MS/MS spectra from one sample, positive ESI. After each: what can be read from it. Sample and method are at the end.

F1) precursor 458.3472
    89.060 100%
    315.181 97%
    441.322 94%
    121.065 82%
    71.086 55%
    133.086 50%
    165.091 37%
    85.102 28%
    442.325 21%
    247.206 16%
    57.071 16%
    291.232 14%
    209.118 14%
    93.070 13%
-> [M+NH4]+ of C25H44O6; a weak lead is CCCCCCCCCc1ccc(OCCOCCOCCOCCOCCO)cc1 or something close to it. Class: Benzene and substituted derivatives. (p = 0.51). Retention time: 3.4 min.
Chance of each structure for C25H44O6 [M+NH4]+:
  CCCCCCC(C)(C)c1ccc(OCCOCCOCCOCCOCCO)cc1 28%
  CCCCCCCCCc1ccc(OCCOCCOCCOCCOCCO)cc1 14%
  something else 58%
Fragment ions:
  m/z 441.322 C25H45O6+ loss of NH3
  m/z 315.181 C16H27O6+ loss of C9H21N
  m/z 247.206 C17H27O+
  m/z 209.118 C12H17O3+
  m/z 165.091 C10H13O2+
  m/z 121.065 C8H9O+
  m/z 93.070 C7H9+
  m/z 85.102 C6H13+
  m/z 71.086 C5H11+
  m/z 57.071 C4H9+

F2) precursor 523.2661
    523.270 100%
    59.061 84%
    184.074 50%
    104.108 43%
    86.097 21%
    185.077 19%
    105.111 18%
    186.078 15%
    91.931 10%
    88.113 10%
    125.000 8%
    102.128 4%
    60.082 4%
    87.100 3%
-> Small ions: 104.108 C5H14NO+, 88.113 C5H14N+, 86.097 C5H12N+, 59.061 C2H7N2+. Possible markers: 104.108 (choline). No formula scored well. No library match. Retention time: 3.4 min.

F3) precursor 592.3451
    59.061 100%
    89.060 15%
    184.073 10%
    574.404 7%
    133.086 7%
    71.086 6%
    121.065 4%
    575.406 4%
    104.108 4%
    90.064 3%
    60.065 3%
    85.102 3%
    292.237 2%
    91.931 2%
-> Small ions: 89.060 C4H9O2+, 71.086 C5H11+, 59.061 C2H7N2+. No formula scored well. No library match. Retention time: 3.4 min.

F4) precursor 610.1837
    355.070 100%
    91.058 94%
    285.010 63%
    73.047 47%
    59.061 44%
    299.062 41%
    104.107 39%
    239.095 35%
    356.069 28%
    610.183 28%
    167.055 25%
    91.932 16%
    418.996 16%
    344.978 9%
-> Likely siloxane background ion. (p = 0.95). Retention time: 3.4 min.

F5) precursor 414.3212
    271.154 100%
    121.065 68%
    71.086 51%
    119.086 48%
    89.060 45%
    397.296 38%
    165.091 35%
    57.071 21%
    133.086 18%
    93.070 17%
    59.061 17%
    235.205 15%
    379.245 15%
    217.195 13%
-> C23H44NO5+; most likely C23H40O5 as [M+NH4]+. No structure assigned. A better scan would help confirm this. (p = 0.93). Retention time: 3.4 min.
Chance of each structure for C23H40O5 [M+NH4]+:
  CCCCCCC(C)(C)c1ccc(OCCOCCOCCOCCO)cc1 30%
  nonoxynol 4, CCCCCCCCCc1ccc(OCCOCCOCCOCCO)cc1 17%
  something else 53%
Fragment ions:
  m/z 397.296 C23H41O5+ loss of NH3
  m/z 271.154 C14H23O5+ loss of C9H21N
  m/z 235.205 C16H27O+ loss of C7H17NO4
  m/z 217.195 C16H25+ loss of C7H19NO5
  m/z 165.091 C10H13O2+
  m/z 121.065 C8H9O+
  m/z 119.086 C9H11+
  m/z 93.070 C7H9+
  m/z 71.086 C5H11+
  m/z 57.071 C4H9+

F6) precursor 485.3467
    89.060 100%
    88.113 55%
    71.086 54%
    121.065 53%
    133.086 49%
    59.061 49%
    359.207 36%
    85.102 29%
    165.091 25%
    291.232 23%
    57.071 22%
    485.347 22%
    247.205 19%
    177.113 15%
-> [M+H]+ of C27H48O7; a weak lead is CCCCCCCCCc1ccc(OCCOCCOCCOCCOCCOCCO)cc1 or something close to it. Class: Phenol ethers. (p = 0.52). Retention time: 3.4 min.
Chance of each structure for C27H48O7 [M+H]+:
  CCCCCCCCCc1ccc(OCCOCCOCCOCCOCCOCCO)cc1 32%
  CCCCCCC(C)(C)c1ccc(OCCOCCOCCOCCOCCOCCO)cc1 12%
  CCC(C)CCC(CC)c1ccc(OCCOCCOCCOCCOCCOCCO)cc1 4%
  something else 52%
Fragment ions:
  m/z 485.347 precursor
  m/z 359.207 C18H31O7+ loss of C9H18
  m/z 291.232 C19H31O2+ loss of C8H18O5
  m/z 247.205 C17H27O+
  m/z 165.091 C10H13O2+
  m/z 121.065 C8H9O+
  m/z 85.102 C6H13+
  m/z 71.086 C5H11+
  m/z 57.071 C4H9+

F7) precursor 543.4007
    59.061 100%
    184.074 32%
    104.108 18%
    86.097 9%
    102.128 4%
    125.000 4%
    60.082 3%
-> Small ions: 104.108 C5H14NO+, 86.097 C5H12N+, 59.061 C2H7N2+. Possible markers: 104.108 (choline). No formula scored well. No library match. Retention time: 3.4 min.

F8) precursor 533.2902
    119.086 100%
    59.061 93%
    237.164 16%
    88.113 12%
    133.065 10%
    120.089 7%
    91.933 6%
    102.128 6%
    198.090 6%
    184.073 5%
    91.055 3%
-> Small ions: 119.086 C9H11+, 102.128 C6H16N+, 88.113 C5H14N+, 59.061 C2H7N2+. No formula scored well. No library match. Retention time: 3.4 min.

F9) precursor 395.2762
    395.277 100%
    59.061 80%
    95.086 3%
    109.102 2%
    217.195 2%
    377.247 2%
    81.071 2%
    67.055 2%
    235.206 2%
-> Composition C21H40NaO5+; not identified further. This ion alone may not settle the call. Retention time: 3.4 min.

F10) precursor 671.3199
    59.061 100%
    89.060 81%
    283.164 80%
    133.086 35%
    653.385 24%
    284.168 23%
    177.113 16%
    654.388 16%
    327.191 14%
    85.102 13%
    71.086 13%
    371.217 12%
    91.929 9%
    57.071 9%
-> Small ions: 89.060 C4H9O2+, 85.102 C6H13+, 71.086 C5H11+, 59.061 C2H7N2+, 57.071 C4H9+. Possible markers: 89.060 (polyethylene glycol unit). No formula scored well. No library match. Retention time: 3.4 min.

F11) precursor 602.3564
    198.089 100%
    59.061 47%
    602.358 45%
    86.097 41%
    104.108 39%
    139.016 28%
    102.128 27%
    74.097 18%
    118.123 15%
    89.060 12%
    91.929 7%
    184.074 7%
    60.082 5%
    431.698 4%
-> Small ions: 118.123 C6H16NO+, 104.108 C5H14NO+, 102.128 C6H16N+, 89.060 C4H9O2+, 86.097 C5H12N+, 74.097 C4H12N+, 60.082 C3H10N+, 59.061 C2H7N2+. Possible markers: 104.108 (choline). No formula scored well. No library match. Retention time: 3.4 min.

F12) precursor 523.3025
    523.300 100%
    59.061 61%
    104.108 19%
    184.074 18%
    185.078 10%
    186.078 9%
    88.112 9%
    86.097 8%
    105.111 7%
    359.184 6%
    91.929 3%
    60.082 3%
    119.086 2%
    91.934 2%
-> Small ions: 104.108 C5H14NO+, 88.112 C5H14N+, 86.097 C5H12N+, 59.061 C2H7N2+. Possible markers: 104.108 (choline). No formula scored well. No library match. Retention time: 3.4 min.

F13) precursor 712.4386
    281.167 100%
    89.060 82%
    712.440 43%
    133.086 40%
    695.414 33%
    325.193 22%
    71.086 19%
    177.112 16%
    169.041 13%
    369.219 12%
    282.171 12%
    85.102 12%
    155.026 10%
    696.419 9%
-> Precursor loses NH3 to 695.414. Candidate ion formulas, none certain: C36H62N3O11+ (93% of fragment height); C34H67NO12P+ (100% of fragment height). If right, neutral C36H58N2O11, [M+NH4]+. Under C36H62N3O11+: fragments: 695.414 C36H59N2O11+, 369.219 C22H29N2O3+, 325.193 C20H25N2O2+, 281.167 C18H21N2O+, 177.112 C8H17O4+, 133.086 C6H13O3+, 89.060 C4H9O2+, 85.102 C6H13+, 71.086 C5H11+. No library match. Retention time: 3.4 min.

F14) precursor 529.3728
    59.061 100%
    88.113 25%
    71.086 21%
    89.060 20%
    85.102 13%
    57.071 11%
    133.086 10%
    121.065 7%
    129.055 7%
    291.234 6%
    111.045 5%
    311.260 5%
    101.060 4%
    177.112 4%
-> Best ion formula, uncertain: C29H53O8+. Some main peaks are unassigned, so the spectrum may be mixed. Retention time: 3.3 min.

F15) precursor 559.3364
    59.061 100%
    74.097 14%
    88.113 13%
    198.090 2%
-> Small ions: 88.113 C5H14N+, 74.097 C4H12N+, 59.061 C2H7N2+. No formula scored well. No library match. Retention time: 3.4 min.

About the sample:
Organism or sample type: Homo sapiens
Mass spectrometer: Q-Exactive
Preparation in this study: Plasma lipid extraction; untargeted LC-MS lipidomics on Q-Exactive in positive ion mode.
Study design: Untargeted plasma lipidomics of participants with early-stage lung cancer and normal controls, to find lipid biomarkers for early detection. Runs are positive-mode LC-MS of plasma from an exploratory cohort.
Run details: material: plasma; clinical group: early-stage lung cancer; method: positive mode LC-MS, Q-Exactive
Data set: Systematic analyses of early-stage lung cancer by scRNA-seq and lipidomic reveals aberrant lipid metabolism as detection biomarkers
